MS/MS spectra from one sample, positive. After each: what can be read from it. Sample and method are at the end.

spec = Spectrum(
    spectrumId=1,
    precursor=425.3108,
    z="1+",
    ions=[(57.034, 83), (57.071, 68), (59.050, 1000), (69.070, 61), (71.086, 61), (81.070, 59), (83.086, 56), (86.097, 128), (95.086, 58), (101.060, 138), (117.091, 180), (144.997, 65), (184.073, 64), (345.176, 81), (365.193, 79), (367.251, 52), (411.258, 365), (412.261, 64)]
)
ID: By mass alone: 117.091 C6H13O2+, 101.060 C5H9O2+, 95.086 C7H11+, 86.097 C5H12N+, 83.086 C6H11+, 81.070 C6H9+, 71.086 C5H11+, 69.070 C5H9+, 59.050 C3H7O+, 57.071 C4H9+. Elutes at 2401 s.

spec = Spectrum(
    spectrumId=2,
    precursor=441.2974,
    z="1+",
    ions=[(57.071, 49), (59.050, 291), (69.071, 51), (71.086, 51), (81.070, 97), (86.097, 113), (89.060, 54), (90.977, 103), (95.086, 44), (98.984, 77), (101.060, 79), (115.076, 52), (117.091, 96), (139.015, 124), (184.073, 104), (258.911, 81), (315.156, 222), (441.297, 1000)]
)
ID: By mass alone: 117.091 C6H13O2+, 115.076 C6H11O2+, 101.060 C5H9O2+, 95.086 C7H11+, 89.060 C4H9O2+, 86.097 C5H12N+, 81.070 C6H9+, 71.086 C5H11+, 69.071 C5H9+, 59.050 C3H7O+. Elutes at 2402 s.

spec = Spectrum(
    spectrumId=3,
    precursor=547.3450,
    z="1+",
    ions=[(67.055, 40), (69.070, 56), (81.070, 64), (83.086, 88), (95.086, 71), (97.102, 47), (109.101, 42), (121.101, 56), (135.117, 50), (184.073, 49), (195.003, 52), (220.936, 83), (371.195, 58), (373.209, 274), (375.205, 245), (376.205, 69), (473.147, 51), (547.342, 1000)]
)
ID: By mass alone: 135.117 C10H15+, 121.101 C9H13+, 109.101 C8H13+, 97.102 C7H13+, 95.086 C7H11+, 83.086 C6H11+, 81.070 C6H9+, 69.070 C5H9+, 67.055 C5H7+. Elutes at 2402 s.

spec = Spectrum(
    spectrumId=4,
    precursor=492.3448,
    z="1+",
    ions=[(155.010, 68, "C3H8O5P+"), (320.331, 1000, "C22H42N+"), (321.335, 115), (338.341, 435), (339.345, 50), (418.308, 107, "C22H45NO4P+"), (474.334, 122, "C25H49NO5P+"), (492.345, 68, "C25H51NO6P+ precursor")]
)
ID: Probably LPE O-20:2, C25H50NO6P, as [M+H]+. Elutes at 2402 s.

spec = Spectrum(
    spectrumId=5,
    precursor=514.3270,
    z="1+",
    ions=[(59.050, 149, "C3H7O+"), (90.977, 62), (120.966, 65), (145.998, 70, "C2H6NNaO3P+"), (176.992, 509, "C3H7NaO5P+"), (195.002, 73), (391.319, 55, "C23H44NaO3+"), (453.275, 107, "C23H43NaO5P+"), (471.285, 1000, "C23H45NaO6P+"), (472.288, 110)]
)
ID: Probably LPE O-20:2, C25H50NO6P, as [M+Na]+. Elutes at 2402 s.

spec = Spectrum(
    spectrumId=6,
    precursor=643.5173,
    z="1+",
    ions=[(59.050, 62, "C3H7O+"), (67.055, 41, "C5H7+"), (69.071, 51, "C5H9+"), (81.070, 76, "C6H9+"), (83.086, 52, "C6H11+"), (95.086, 95, "C7H11+"), (109.102, 54, "C8H13+"), (262.253, 572, "C18H32N+"), (280.264, 190, "C18H34NO+"), (333.264, 53), (351.274, 223), (369.285, 385), (373.210, 88), (387.296, 59), (500.483, 1000, "C34H62NO+"), (501.486, 150), (518.493, 252, "C34H64NO2+"), (519.499, 47)]
)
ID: [M+H]+ of C36H71N2O5P; a weak lead is CCCCCCCCCC=CCCC=CC(O)C(COP(=O)(O)CCN)NC(=O)CCCCCCCCCCCCCCC or something close to it. Elutes at 2403 s.
Chance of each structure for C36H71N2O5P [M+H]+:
- CCCCCCCCCC=CCCC=CC(O)C(COP(=O)(O)CCN)NC(=O)CCCCCCCCCCCCCCC, p=0.37
- something else, p=0.63

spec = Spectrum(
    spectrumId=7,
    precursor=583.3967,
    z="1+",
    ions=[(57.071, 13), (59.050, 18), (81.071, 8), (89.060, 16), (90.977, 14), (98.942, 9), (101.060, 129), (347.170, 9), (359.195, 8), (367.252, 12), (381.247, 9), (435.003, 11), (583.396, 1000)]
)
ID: By mass alone: 101.060 C5H9O2+, 89.060 C4H9O2+, 81.071 C6H9+, 59.050 C3H7O+, 57.071 C4H9+. Elutes at 2403 s.

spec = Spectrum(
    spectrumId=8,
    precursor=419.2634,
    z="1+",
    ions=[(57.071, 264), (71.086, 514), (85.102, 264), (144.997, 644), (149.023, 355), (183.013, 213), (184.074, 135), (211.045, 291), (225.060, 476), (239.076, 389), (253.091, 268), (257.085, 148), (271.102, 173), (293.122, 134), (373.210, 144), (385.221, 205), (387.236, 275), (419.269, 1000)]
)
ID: By mass alone: 85.102 C6H13+, 71.086 C5H11+. Elutes at 2403 s.

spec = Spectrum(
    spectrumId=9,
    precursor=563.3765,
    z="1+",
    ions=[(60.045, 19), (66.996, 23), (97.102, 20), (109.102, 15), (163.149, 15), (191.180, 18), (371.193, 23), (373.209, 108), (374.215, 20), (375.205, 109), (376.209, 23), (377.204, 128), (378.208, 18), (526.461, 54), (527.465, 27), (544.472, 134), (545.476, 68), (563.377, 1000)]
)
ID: Composition C27H56NaO10+; not identified further. This ion alone may not settle the call. Elutes at 2403 s.

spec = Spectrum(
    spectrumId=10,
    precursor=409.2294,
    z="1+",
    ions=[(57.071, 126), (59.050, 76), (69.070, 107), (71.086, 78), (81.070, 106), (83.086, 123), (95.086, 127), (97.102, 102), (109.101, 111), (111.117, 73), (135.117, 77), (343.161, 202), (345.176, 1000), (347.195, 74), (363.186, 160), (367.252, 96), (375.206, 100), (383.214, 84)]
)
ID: By mass alone: 135.117 C10H15+, 111.117 C8H15+, 109.101 C8H13+, 97.102 C7H13+, 95.086 C7H11+, 83.086 C6H11+, 81.070 C6H9+, 71.086 C5H11+, 69.070 C5H9+, 59.050 C3H7O+. Elutes at 2403 s.

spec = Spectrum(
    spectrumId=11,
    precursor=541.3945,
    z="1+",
    ions=[(57.034, 97, "C3H5O+"), (59.050, 1000, "C3H7O+"), (89.060, 114, "C4H9O2+"), (90.977, 62), (101.060, 168, "C5H9O2+"), (117.091, 204, "C6H13O2+"), (349.172, 66), (373.208, 120, "C15H33O10+"), (375.204, 75)]
)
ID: [M+H]+ of C27H56O10; best candidate, uncertain: PPG (9), CC(O)COC(C)COC(C)COC(C)COC(C)COC(C)COC(C)COC(C)COC(C)CO. Elutes at 2403 s.
Chance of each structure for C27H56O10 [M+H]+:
- PPG (9), CC(O)COC(C)COC(C)COC(C)COC(C)COC(C)COC(C)COC(C)COC(C)CO, p=0.61
- something else, p=0.39

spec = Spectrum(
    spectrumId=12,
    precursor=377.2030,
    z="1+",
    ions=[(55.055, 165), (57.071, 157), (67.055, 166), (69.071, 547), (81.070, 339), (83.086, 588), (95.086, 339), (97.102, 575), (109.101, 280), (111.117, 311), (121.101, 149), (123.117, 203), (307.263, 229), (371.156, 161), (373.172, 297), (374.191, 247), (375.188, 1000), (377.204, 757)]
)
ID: Ranked ion formulas (unconfirmed): C24H26FN2O+ 0.69; C15H29N4O7+ 0.20. Top candidate: [M+H]+ of C24H25FN2O. If C24H26FN2O+: main product ions: 123.117 C9H15+, 121.101 C9H13+, 111.117 C8H15+, 109.101 C8H13+, 97.102 C7H13+, 95.086 C7H11+, 83.086 C6H11+, 81.070 C6H9+, 69.071 C5H9+, 67.055 C5H7+, 57.071 C4H9+, 55.055 C4H7+. Elutes at 2404 s.

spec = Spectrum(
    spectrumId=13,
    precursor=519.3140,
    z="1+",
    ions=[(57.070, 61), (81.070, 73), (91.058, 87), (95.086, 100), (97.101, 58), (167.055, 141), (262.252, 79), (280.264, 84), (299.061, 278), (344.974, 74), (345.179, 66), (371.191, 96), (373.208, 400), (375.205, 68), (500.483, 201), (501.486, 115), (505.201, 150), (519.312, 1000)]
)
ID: Likely siloxane background ion. A better scan would help confirm this. Elutes at 2404 s.

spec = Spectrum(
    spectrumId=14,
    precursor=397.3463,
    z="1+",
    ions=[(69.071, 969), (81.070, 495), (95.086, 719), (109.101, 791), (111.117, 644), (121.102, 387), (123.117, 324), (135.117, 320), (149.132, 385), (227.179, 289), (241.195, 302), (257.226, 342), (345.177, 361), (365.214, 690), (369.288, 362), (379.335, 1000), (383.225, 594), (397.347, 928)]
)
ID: By mass alone: 149.132 C11H17+, 135.117 C10H15+, 123.117 C9H15+, 121.102 C9H13+, 111.117 C8H15+, 109.101 C8H13+, 95.086 C7H11+, 81.070 C6H9+, 69.071 C5H9+. Elutes at 2405 s.

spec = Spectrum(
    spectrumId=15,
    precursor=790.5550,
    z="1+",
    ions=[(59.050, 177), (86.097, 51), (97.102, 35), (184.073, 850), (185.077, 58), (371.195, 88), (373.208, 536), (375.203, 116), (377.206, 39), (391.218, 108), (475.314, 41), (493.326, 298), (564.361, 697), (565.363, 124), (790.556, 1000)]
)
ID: By mass alone: 86.097 C5H12N+, 59.050 C3H7O+. Elutes at 2405 s.

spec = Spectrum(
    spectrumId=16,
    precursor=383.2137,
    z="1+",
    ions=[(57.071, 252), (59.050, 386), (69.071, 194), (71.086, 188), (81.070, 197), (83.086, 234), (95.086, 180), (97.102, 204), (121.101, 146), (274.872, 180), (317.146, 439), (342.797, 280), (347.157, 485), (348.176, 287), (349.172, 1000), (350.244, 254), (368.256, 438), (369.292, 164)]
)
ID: By mass alone: 121.101 C9H13+, 97.102 C7H13+, 95.086 C7H11+, 83.086 C6H11+, 81.070 C6H9+, 71.086 C5H11+, 69.071 C5H9+. Elutes at 2405 s.

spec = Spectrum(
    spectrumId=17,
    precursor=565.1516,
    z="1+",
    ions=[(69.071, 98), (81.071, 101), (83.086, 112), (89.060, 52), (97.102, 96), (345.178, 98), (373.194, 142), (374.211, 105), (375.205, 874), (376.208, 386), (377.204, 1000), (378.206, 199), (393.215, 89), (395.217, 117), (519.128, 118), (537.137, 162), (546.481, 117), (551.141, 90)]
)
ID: By mass alone: 97.102 C7H13+, 89.060 C4H9O2+, 83.086 C6H11+, 81.071 C6H9+, 69.071 C5H9+. Elutes at 2405 s.

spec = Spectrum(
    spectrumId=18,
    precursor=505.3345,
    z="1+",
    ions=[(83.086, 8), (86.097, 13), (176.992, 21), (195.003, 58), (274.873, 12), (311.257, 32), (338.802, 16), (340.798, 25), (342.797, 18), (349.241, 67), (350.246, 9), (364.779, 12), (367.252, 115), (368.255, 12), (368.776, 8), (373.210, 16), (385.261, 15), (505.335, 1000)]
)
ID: By mass alone: 86.097 C5H12N+, 83.086 C6H11+. Elutes at 2406 s.

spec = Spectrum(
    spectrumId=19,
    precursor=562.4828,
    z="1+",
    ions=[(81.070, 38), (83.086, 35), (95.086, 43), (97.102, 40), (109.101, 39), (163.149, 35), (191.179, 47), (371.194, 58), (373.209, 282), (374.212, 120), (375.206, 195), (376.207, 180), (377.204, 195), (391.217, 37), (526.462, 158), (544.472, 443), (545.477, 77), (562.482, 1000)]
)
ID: C35H64NO4+; most likely C35H63NO4 as [M+H]+. No structure assigned. Elutes at 2406 s.

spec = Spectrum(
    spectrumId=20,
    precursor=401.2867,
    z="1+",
    ions=[(57.071, 62, "C4H9+"), (69.070, 52, "C5H9+"), (71.086, 18, "C5H11+"), (81.070, 41, "C6H9+"), (83.086, 30, "C6H11+"), (86.097, 28, "C5H12N+"), (95.086, 36, "C7H11+"), (107.086, 30, "C8H11+"), (181.086, 18, "C10H13O3+"), (219.175, 29), (255.156, 17, "C10H19N6O2+"), (283.263, 44), (301.126, 116), (341.237, 29), (349.173, 48), (355.207, 42), (357.139, 116), (401.288, 1000, "C18H37N6O4+ precursor")]
)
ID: Tentative composition C18H37N6O4+. This spectrum alone may not be enough to confirm it. Elutes at 2406 s.

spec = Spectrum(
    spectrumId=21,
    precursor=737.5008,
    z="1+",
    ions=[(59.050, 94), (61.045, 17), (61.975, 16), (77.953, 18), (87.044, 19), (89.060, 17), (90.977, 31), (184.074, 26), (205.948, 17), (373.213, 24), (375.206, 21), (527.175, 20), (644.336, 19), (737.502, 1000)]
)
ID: Tentative composition C36H74NaO13+. A better scan would help confirm this. Elutes at 2406 s.

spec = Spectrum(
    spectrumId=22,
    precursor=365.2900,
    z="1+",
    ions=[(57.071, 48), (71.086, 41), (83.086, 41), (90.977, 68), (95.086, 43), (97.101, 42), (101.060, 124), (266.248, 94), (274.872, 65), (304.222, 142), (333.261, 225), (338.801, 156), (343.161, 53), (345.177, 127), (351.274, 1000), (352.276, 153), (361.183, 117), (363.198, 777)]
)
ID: Tentative composition C19H41O6+. This spectrum alone may not be enough to confirm it. Elutes at 2407 s.

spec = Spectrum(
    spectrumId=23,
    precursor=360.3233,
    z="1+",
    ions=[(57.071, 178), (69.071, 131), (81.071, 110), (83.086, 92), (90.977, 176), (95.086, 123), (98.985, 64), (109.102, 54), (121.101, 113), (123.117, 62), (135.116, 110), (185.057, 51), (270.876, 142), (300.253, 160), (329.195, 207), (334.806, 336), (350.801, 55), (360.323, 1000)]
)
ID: Composition C22H43NNaO+; not identified further. This ion alone may not settle the call. Elutes at 2407 s.

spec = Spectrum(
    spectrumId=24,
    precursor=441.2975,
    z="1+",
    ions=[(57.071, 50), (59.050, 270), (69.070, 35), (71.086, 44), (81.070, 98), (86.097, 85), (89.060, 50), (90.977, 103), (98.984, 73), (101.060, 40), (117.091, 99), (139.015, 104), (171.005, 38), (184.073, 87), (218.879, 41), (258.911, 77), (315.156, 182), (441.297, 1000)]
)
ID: By mass alone: 117.091 C6H13O2+, 101.060 C5H9O2+, 89.060 C4H9O2+, 86.097 C5H12N+, 81.070 C6H9+, 71.086 C5H11+, 69.070 C5H9+, 59.050 C3H7O+. Elutes at 2407 s.

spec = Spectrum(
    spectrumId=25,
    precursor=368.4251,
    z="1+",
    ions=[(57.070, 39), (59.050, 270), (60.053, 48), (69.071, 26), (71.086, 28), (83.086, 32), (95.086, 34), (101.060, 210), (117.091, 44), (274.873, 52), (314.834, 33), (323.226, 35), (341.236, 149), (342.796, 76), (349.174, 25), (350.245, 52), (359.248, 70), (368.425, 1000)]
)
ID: By mass alone: 117.091 C6H13O2+, 101.060 C5H9O2+, 95.086 C7H11+, 83.086 C6H11+, 71.086 C5H11+, 69.071 C5H9+, 59.050 C3H7O+, 57.070 C4H9+. Elutes at 2407 s.

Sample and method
Organism or sample type: Bathymodiolus azoricus
Instrument: Q Exactive
Preparation in this study: Gill tissue extracted for lipids and secondary metabolites; LC-MS/MS on a Q Exactive.
Material: gill tissue
Project: Bathymodiolus comp
MassIVE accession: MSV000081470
